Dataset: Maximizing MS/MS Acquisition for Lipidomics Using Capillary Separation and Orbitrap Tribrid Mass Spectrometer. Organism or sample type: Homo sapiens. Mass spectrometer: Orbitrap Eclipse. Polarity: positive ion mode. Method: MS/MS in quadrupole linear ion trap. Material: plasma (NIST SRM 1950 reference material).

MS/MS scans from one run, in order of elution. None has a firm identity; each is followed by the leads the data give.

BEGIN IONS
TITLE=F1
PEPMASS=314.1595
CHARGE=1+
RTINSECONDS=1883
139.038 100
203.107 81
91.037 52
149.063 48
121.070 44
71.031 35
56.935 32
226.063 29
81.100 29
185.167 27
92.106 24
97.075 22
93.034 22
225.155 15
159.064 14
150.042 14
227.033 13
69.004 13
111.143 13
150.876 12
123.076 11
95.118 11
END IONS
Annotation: Ion formula probably C15H24NO6+. Some main peaks are unassigned, so the spectrum may be mixed.

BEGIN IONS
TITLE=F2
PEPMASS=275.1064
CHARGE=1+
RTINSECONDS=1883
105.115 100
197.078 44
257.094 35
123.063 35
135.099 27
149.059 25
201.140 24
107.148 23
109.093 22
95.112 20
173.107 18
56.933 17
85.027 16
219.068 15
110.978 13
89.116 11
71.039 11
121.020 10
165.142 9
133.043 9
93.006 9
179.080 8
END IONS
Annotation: Mass differences fit H2O to 257.094. No confident formula. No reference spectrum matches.

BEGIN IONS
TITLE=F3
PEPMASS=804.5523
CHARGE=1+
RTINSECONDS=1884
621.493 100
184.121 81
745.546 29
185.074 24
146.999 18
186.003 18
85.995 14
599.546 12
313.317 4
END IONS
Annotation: Ion formula probably C44H80NNaO8P+.

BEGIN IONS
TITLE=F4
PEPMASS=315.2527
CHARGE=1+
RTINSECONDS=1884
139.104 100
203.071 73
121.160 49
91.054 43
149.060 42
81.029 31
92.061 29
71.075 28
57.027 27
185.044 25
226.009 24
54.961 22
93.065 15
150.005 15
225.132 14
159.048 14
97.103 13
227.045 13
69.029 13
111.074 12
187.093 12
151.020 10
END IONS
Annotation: Composition C18H35O4+; not identified further. This scan alone may not settle the call. Some main peaks are unassigned, so the spectrum may be mixed.

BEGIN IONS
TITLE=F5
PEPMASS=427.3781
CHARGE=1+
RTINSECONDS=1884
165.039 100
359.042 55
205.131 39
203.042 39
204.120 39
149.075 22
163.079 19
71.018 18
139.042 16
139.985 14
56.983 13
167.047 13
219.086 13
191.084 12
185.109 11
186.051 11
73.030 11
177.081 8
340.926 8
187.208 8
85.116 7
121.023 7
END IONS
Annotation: Composition C26H51O4+; not identified further. This scan alone may not settle the call. Some main peaks are unassigned, so the spectrum may be mixed.

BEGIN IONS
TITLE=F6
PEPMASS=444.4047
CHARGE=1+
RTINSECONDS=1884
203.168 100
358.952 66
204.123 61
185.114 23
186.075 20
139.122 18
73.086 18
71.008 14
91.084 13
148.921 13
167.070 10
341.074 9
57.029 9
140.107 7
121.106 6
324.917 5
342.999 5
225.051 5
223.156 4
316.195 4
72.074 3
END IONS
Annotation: Ion formula probably C26H54NO4+.

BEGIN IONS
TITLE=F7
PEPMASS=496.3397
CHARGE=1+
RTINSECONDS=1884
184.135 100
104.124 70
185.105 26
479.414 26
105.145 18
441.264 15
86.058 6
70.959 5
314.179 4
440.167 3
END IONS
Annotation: Ion formula probably C24H51NO7P+. This scan alone may not settle the call. Some main peaks are unassigned, so the spectrum may be mixed.

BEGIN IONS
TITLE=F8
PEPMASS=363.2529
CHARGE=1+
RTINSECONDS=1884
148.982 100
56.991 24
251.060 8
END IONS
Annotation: Ion formula probably C22H35O4+. This scan alone may not settle the call. Some main peaks are unassigned, so the spectrum may be mixed.

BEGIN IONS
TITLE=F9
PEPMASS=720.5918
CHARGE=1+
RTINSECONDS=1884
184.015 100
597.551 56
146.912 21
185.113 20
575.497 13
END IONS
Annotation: Ion formula probably C40H83NO7P+. This scan alone may not settle the call.

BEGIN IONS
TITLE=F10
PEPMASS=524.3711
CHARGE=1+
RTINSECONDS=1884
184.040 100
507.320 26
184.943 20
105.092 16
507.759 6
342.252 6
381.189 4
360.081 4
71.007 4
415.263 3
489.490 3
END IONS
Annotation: Composition C26H55NO7P+; not identified further. This scan alone may not settle the call.

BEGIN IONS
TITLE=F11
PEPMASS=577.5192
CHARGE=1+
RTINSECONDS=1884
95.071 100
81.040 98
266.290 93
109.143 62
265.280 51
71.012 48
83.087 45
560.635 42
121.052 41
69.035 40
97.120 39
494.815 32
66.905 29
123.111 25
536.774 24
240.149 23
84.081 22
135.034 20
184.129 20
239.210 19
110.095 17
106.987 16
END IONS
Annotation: No confident formula. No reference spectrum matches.

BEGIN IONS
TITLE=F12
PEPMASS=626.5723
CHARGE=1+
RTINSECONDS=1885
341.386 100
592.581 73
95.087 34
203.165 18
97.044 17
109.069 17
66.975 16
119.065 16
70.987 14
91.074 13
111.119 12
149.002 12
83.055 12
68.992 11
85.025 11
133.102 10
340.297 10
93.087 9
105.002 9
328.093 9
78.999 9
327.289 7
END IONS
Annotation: Ion formula probably C38H76NO5+. Some main peaks are unassigned, so the spectrum may be mixed.

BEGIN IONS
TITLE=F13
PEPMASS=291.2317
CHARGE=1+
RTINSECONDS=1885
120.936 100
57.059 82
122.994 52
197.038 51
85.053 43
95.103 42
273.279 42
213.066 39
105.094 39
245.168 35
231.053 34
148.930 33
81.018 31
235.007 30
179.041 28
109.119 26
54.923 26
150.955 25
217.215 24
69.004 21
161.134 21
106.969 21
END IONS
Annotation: Ion formula probably C19H31O2+. Some main peaks are unassigned, so the spectrum may be mixed.

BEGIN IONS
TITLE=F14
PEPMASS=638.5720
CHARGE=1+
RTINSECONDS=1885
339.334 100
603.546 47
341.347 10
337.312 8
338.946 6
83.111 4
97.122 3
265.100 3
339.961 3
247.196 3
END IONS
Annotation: Composition C39H76NO5+; not identified further. This scan alone may not settle the call. Some main peaks are unassigned, so the spectrum may be mixed.

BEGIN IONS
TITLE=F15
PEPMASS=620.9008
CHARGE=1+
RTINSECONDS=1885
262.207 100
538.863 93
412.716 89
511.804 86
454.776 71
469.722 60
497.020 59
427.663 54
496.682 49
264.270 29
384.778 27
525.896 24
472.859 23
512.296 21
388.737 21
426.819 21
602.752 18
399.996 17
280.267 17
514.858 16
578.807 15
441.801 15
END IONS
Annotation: Reads as inorganic or metal-containing ion.

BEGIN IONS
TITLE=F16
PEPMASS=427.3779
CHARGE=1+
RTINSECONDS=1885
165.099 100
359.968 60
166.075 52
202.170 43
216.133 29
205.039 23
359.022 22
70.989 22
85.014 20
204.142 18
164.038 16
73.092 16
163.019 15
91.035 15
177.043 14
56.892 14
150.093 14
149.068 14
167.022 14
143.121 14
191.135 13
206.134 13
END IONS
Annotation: Composition C26H51O4+; not identified further. This scan alone may not settle the call. Some main peaks are unassigned, so the spectrum may be mixed.

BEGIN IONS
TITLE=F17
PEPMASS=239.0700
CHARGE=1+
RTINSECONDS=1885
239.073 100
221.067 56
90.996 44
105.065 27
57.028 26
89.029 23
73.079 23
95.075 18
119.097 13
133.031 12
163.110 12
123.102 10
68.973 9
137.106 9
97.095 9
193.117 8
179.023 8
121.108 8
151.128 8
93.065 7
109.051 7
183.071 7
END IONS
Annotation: No confident formula. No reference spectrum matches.

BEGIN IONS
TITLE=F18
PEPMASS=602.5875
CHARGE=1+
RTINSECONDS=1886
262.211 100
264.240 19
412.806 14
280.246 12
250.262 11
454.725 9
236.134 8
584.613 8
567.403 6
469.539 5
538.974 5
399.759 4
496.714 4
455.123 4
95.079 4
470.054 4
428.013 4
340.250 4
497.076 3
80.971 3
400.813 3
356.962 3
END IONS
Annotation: Ion formula probably C40H76NO2+. This scan alone may not settle the call. Some main peaks are unassigned, so the spectrum may be mixed.

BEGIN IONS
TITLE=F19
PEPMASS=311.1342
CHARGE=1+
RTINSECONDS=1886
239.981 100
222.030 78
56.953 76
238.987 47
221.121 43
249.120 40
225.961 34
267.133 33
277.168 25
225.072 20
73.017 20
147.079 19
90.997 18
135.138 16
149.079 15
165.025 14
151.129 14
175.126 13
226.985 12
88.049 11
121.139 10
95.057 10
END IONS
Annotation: Reads as siloxane background ion. This scan alone may not settle the call.

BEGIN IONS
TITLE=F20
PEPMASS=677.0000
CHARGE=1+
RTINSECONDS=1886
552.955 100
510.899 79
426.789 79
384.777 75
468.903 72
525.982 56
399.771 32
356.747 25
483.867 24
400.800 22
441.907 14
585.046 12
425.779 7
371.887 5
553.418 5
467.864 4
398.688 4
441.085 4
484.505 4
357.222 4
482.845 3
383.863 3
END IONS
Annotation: Reads as inorganic or metal-containing ion.

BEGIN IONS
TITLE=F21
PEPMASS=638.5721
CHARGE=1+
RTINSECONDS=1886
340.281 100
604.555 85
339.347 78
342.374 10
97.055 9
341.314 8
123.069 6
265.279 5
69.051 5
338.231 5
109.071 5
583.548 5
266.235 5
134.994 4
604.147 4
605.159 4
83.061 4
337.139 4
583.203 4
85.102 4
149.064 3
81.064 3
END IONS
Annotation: Ion formula probably C39H76NO5+. Some main peaks are unassigned, so the spectrum may be mixed.

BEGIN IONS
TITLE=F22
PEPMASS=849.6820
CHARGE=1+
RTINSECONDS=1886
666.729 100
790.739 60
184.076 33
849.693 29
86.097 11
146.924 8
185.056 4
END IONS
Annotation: Composition C48H95N2NaO6P+; not identified further. This scan alone may not settle the call.
